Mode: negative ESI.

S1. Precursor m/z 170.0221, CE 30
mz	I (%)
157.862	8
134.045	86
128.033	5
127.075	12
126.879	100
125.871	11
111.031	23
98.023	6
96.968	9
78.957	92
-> Precursor loses HCl to 134.045. Tentative composition C4H9ClNO4-. Another ion of the same compound would help confirm this. Some main peaks are unassigned, so the spectrum may be mixed. RT = 102 s

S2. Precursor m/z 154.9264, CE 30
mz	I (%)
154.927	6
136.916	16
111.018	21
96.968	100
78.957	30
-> Likely inorganic or metal-containing ion. Confidence 0.80. RT = 96 s

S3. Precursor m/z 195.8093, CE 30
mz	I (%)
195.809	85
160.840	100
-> Likely inorganic or metal-containing ion. Confidence 0.80. RT = 95 s

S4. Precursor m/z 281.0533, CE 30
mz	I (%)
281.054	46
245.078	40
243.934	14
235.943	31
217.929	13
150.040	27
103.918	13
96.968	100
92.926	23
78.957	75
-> Likely inorganic or metal-containing ion. Confidence 0.80. RT = 107 s

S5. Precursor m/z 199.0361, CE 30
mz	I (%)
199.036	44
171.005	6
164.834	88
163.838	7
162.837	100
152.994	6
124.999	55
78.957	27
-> Likely inorganic or metal-containing ion. This scan alone may not settle the call. Confidence 0.74. The spectrum may be mixed. RT = 91 s

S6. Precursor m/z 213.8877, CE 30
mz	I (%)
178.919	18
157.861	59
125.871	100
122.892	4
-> Likely inorganic or metal-containing ion. Confidence 0.80. RT = 97 s

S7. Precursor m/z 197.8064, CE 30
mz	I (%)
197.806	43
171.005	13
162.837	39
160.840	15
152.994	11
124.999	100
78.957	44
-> Likely inorganic or metal-containing ion. Confidence 0.80. RT = 100 s

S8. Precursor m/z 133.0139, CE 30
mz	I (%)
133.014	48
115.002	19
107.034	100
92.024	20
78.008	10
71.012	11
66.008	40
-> The ion is C4H5O5-. RT = 110 s

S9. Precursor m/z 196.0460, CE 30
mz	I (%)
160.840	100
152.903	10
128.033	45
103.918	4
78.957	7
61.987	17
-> Tentative composition C6H6N5O3-. Another ion of the same compound would help confirm this. RT = 102 s

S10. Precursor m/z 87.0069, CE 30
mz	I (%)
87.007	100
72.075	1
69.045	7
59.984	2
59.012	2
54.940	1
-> Likely inorganic or metal-containing ion. This scan alone may not settle the call. Confidence 0.78. RT = 97 s

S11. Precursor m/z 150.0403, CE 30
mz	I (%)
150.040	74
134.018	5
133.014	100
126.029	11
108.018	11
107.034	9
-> Precursor loses NH3 to 133.014. RT = 95 s

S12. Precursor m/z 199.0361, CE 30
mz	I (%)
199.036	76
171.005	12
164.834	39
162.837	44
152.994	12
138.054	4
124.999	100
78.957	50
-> Precursor loses C2H4 to 171.005, C2H6O to 152.994. RT = 110 s

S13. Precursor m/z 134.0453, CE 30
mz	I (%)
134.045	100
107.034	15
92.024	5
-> Precursor loses HCN to 107.034. The ion is C4H8NO4-. This scan alone may not settle the call. Confidence 0.91. RT = 94 s

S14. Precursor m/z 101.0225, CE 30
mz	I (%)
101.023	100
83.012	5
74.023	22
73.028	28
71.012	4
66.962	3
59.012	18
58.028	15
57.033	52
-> Precursor loses CO to 73.028, C2H2O to 59.012, CO2 to 57.033. RT = 102 s

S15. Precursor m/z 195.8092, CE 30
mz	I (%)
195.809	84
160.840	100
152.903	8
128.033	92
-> Likely inorganic or metal-containing ion. Confidence 0.80. The spectrum may be mixed. RT = 109 s

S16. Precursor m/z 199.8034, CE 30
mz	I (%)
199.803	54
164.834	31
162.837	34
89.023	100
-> Likely inorganic or metal-containing ion. Confidence 0.80. RT = 95 s

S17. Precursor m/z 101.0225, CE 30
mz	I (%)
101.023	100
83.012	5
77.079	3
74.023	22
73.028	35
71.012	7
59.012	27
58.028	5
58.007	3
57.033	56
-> Precursor loses CO to 73.028, CH2O to 71.012, C2H2O to 59.012, CO2 to 57.033. RT = 109 s

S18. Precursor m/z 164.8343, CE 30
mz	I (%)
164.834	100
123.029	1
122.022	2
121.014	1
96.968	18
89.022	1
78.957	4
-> Likely inorganic or metal-containing ion. Confidence 0.80. RT = 93 s

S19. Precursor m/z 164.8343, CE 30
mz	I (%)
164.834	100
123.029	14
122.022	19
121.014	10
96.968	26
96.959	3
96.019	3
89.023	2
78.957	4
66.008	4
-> Likely inorganic or metal-containing ion. This scan alone may not settle the call. Confidence 0.78. The spectrum may be mixed. RT = 104 s

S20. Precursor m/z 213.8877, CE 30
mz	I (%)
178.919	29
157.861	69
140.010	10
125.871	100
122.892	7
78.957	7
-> Likely inorganic or metal-containing ion. Confidence 0.80. RT = 103 s

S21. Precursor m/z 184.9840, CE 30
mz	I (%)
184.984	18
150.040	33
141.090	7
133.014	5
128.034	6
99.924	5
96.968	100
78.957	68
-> Likely inorganic or metal-containing ion. Confidence 0.80. RT = 92 s

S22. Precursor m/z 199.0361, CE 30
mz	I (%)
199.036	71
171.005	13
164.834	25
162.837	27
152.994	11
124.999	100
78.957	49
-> Precursor loses C2H4 to 171.005, C2H6O to 152.994. RT = 98 s

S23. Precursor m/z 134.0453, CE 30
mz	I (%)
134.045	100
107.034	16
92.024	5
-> Precursor loses HCN to 107.034. The ion is C4H8NO4-. This scan alone may not settle the call. Confidence 0.93. RT = 105 s

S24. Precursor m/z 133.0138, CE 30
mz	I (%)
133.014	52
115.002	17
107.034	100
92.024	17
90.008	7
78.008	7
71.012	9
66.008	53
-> The ion is C4H5O5-. Some main peaks are unassigned, so the spectrum may be mixed. RT = 103 s

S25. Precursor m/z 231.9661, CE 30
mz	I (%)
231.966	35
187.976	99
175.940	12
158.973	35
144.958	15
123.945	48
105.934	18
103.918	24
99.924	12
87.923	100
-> Likely inorganic or metal-containing ion. Confidence 0.80. RT = 92 s

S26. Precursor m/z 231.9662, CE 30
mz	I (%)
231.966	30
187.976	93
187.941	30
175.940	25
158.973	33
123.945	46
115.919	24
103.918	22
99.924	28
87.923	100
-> Likely inorganic or metal-containing ion. Confidence 0.80. RT = 105 s

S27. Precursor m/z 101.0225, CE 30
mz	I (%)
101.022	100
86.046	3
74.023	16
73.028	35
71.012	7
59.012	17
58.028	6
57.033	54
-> Precursor loses CO to 73.028, CH2O to 71.012, C2H2O to 59.012, CO2 to 57.033. RT = 96 s

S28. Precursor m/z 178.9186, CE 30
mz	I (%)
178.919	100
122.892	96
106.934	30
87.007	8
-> Likely inorganic or metal-containing ion. Confidence 0.80. RT = 102 s

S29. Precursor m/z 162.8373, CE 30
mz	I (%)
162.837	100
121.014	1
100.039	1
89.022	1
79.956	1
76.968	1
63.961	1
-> Likely inorganic or metal-containing ion. This scan alone may not settle the call. Confidence 0.78. RT = 108 s

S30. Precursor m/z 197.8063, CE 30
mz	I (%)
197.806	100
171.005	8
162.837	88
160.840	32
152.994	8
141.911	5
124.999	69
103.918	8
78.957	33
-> Likely inorganic or metal-containing ion. Confidence 0.80. RT = 109 s

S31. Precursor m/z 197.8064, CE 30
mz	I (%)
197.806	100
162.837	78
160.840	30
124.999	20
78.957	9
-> Likely inorganic or metal-containing ion. Confidence 0.80. RT = 95 s

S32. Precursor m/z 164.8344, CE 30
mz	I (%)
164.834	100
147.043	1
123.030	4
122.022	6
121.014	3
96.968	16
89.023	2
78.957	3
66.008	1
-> Likely inorganic or metal-containing ion. Confidence 0.80. RT = 98 s

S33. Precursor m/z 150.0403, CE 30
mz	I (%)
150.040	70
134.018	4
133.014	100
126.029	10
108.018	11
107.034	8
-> Precursor loses NH3 to 133.014. RT = 100 s

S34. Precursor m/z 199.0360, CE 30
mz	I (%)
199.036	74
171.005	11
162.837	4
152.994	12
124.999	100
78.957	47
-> Precursor loses C2H4 to 171.005, C2H6O to 152.994. RT = 104 s

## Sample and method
Species: Homo sapiens
Preparation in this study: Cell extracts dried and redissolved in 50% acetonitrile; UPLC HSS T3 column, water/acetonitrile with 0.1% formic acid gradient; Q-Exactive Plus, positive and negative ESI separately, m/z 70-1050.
Sample metadata: material: colorectal cancer cells; strain: RKO; treatment: nicotinamide 10 mM for 6 h, then pyruvate deprivation; method: negative mode, HSS T3 reversed phase; time: 72 h pyruvate deprivation; genotype: SIRT3 knockdown (shSIRT3)
Dataset: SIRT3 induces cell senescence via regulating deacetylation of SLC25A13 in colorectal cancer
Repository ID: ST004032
